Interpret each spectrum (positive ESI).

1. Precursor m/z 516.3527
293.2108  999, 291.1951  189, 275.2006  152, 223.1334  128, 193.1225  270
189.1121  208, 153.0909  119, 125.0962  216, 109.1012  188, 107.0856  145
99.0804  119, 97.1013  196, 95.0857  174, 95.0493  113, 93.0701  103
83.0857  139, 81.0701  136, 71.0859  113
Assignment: Ion formula probably C27H50NO8+. Eluted at 310 s.
Fragment ions: 71.0859 C5H11+; 81.0701 C6H9+; 83.0857 C6H11+; 93.0701 C7H9+; 95.0493 C6H7O+; 95.0857 C7H11+; 97.1013 C7H13+; 99.0804 C6H11O+; 107.0856 C8H11+; 109.1012 C8H13+; 125.0962 C8H13O+; 153.0909 C9H13O2+; 189.1121 C9H17O4+; 193.1225 C12H17O2+; 223.1334 C13H19O3+; 275.2006 C18H27O2+; 293.2108 C18H29O3+

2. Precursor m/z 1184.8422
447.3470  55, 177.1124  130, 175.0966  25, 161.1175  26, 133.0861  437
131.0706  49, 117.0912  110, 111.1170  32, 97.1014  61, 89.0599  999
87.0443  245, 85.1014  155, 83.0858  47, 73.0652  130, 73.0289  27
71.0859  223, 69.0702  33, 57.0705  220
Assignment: Ion C58H122NO22+, likely [M+NH4]+ of C58H118O22; structure open. Eluted at 350 s.
Chance of each structure for C58H118O22 [M+NH4]+: CCCCCCCCCCCCCCCCOCCOCCOCCOCCOCCOCCOCCOCCOCCOCCOCCOCCOCCOCCOCCOCCOCCOCCOCCOCCOCCO, p=0.21; other, p=0.79
Fragment ions: 57.0705 C4H9+; 71.0859 C5H11+; 73.0652 C4H9O+; 83.0858 C6H11+; 85.1014 C6H13+; 87.0443 C4H7O2+; 89.0599 C4H9O2+; 97.1014 C7H13+; 117.0912 C6H13O2+; 131.0706 C6H11O3+; 177.1124 C8H17O4+; 447.3470 C28H47O4+

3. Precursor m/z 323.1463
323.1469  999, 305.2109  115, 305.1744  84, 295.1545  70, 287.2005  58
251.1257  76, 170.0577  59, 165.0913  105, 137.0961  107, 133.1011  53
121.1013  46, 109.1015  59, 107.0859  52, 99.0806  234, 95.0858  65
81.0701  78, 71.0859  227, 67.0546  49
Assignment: Ion formula probably C15H24NaO6+. This ion alone may not settle the call. Eluted at 276 s.
Fragment ions: 67.0546 C5H7+; 71.0859 C5H11+; 81.0701 C6H9+; 95.0858 C7H11+; 99.0806 C6H11O+; 107.0859 C8H11+; 109.1015 C8H13+; 137.0961 C9H13O+; 165.0913 C10H13O2+; 170.0577 C8H10O4+•; 251.1257 C12H20NaO4+ loss of C3H4O2; 323.1469 C15H24NaO6+ precursor

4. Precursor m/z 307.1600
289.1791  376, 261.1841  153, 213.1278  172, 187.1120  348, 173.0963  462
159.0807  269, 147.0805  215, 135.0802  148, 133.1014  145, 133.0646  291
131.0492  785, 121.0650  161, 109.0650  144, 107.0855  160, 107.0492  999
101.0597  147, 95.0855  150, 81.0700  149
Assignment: Small ions: 107.0855 C8H11+, 95.0855 C7H11+, 81.0700 C6H9+. Eluted at 196 s.

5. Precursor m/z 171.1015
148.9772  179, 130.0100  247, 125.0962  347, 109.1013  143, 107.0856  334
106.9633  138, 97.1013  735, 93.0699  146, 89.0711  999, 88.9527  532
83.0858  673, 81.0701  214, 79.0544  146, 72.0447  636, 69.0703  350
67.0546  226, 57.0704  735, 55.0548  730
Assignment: The ion is C9H15O3+. Class: Lactones. Eluted at 265 s.
Fragment ions: 55.0548 C4H7+; 57.0704 C4H9+; 67.0546 C5H7+; 69.0703 C5H9+; 79.0544 C6H7+ loss of C3H8O3; 81.0701 C6H9+ loss of C3H6O3; 83.0858 C6H11+ loss of C3H4O3; 93.0699 C7H9+ loss of C2H6O3; 97.1013 C7H13+ loss of C2H2O3; 107.0856 C8H11+ loss of CH2O2 + H2O; 109.1013 C8H13+ loss of CH2O3; 125.0962 C8H13O+ loss of CH2O2

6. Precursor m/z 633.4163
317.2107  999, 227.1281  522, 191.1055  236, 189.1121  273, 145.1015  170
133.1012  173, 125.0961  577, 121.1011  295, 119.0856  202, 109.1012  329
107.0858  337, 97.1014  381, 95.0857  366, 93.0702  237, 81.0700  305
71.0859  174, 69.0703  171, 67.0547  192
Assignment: Possibly a dimer of the ion at 317.2107. Ranked ion formulas (unconfirmed): C40H57O6+, score 0.53. If right, neutral C40H56O6, [M+H]+. Under C40H57O6+: peaks explained: 317.2107 C20H29O3+, 227.1281 C12H19O4+, 189.1121 C9H17O4+, 145.1015 C11H13+, 125.0961 C8H13O+, 119.0856 C9H11+, 109.1012 C8H13+, 107.0858 C8H11+, 97.1014 C7H13+, 95.0857 C7H11+, 93.0702 C7H9+, 81.0700 C6H9+, 71.0859 C5H11+, 69.0703 C5H9+, 67.0547 C5H7+. Eluted at 304 s.

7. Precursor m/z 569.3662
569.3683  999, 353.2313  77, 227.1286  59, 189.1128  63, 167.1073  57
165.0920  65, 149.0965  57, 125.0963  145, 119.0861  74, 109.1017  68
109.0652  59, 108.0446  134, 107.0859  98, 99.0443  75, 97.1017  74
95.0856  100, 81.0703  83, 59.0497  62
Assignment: Small ions: 165.0920 C10H13O2+, 149.0965 C10H13O+, 125.0963 C8H13O+, 119.0861 C9H11+, 109.1017 C8H13+, 109.0652 C7H9O+, 108.0446 C6H6NO+, 107.0859 C8H11+, 99.0443 C5H7O2+, 97.1017 C7H13+, 95.0856 C7H11+, 81.0703 C6H9+, 59.0497 C3H7O+. Eluted at 277 s.

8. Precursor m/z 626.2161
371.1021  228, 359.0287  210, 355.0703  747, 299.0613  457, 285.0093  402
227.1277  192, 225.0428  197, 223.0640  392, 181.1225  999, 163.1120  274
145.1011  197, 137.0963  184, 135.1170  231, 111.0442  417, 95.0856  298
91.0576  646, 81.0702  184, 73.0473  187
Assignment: Likely siloxane background ion. This scan alone may not settle the call. Eluted at 395 s.

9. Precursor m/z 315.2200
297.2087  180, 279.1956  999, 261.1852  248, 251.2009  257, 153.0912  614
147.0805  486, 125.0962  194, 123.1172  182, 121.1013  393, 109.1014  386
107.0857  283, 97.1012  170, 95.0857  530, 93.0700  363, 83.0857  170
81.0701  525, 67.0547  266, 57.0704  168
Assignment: Mass differences fit H2O to 297.2087. Small ions: 125.0962 C8H13O+, 123.1172 C9H15+, 109.1014 C8H13+, 107.0857 C8H11+, 97.1012 C7H13+, 95.0857 C7H11+, 93.0700 C7H9+, 83.0857 C6H11+, 81.0701 C6H9+, 67.0547 C5H7+, 57.0704 C4H9+. Eluted at 257 s.

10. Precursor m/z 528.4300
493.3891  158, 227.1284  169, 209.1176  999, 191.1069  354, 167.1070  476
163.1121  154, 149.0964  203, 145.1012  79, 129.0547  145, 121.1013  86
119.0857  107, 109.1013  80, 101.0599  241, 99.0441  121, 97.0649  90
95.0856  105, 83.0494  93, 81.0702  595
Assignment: Small ions: 163.1121 C11H15O+, 149.0964 C10H13O+, 145.1012 C11H13+, 119.0857 C9H11+, 109.1013 C8H13+, 101.0599 C5H9O2+, 97.0649 C6H9O+, 95.0856 C7H11+, 83.0494 C5H7O+, 81.0702 C6H9+. Eluted at 364 s.

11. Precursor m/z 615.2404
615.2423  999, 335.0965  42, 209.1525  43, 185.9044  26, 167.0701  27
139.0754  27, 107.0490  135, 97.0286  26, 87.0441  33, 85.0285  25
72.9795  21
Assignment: Ion formula probably C30H40NaO12+. Eluted at 197 s.
Fragment ions: 85.0285 C4H5O2+; 87.0441 C4H7O2+; 97.0286 C5H5O2+; 107.0490 C7H7O+; 139.0754 C8H11O2+; 167.0701 C9H11O3+; 209.1525 C11H22NaO2+; 615.2423 C30H40NaO12+ precursor

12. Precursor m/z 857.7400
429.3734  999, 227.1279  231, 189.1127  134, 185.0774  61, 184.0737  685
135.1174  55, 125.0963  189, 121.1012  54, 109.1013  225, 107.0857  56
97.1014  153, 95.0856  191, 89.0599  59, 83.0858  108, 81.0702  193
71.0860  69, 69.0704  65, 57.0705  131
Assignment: Possibly a dimer of the ion at 429.3734. Small ions: 135.1174 C10H15+, 125.0963 C8H13O+, 109.1013 C8H13+, 107.0857 C8H11+, 97.1014 C7H13+, 95.0856 C7H11+, 89.0599 C4H9O2+, 83.0858 C6H11+, 81.0702 C6H9+, 71.0860 C5H11+, 69.0704 C5H9+, 57.0705 C4H9+. Eluted at 382 s.

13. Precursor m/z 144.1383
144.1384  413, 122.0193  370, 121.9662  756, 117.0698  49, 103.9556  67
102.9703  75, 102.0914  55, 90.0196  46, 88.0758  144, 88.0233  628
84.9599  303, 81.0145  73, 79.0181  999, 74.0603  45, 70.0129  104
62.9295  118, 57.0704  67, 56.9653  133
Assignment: Ion C8H18NO+, likely [M+H]+ of C8H17NO; structure open. Some main peaks are unassigned, so the spectrum may be mixed. Eluted at 209 s.

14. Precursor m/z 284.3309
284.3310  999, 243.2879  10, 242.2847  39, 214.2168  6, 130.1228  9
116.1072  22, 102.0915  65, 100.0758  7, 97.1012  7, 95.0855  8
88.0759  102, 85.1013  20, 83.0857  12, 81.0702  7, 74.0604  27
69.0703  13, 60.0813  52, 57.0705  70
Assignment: Ion formula probably C19H42N+. Eluted at 351 s.

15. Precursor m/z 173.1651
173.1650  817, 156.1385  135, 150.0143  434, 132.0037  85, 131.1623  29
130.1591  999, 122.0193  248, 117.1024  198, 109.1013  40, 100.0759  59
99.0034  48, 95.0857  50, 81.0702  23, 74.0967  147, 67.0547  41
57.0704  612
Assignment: [M+H]+ of C9H20N2O; a weak lead is 1,1-dibutylurea, CCCCN(CCCC)C(N)=O or something close to it. Class: Organic carbonic acids and derivatives. Eluted at 217 s.
Chance of each structure for C9H20N2O [M+H]+: 1,1-dibutylurea, CCCCN(CCCC)C(N)=O, p=0.38; other, p=0.62
Fragment ions: 57.0704 C4H9+; 67.0547 C5H7+; 74.0967 C4H12N+ loss of C5H9NO; 95.0857 C7H11+ loss of C2H10N2O; 100.0759 C5H10NO+ loss of C4H11N; 109.1013 C8H13+ loss of CH8N2O; 117.1024 C5H13N2O+ loss of C4H8; 130.1591 C8H20N+ loss of HNCO; 156.1385 C9H18NO+ loss of NH3; 173.1650 C9H21N2O+ precursor

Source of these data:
Sample origin: Homo sapiens
Mass spectrometer: Q Exactive
Study design: Metabolomics of human urine, feces and swabs of skin, oral, nasal, anal and vaginal sites from women living along an urbanization gradient, from jungle villages to the city. The design compares rural and urban living within each body site.
Preparation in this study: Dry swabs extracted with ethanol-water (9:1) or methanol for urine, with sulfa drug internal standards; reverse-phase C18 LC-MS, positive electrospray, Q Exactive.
Extract: ethanol-water (9:1)
Clinical group: healthy
Material: oral cavity
Method: C18 positive ESI, Q Exactive
Dataset: Amerindians UrbanizationGradient
MassIVE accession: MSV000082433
